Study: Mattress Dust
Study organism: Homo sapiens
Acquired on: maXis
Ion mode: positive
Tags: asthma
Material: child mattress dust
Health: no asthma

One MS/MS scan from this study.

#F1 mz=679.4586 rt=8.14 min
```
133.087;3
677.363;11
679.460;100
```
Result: Ion formula C33H68NaO12+; adduct and structure open. Another ion of the same compound would help confirm this.
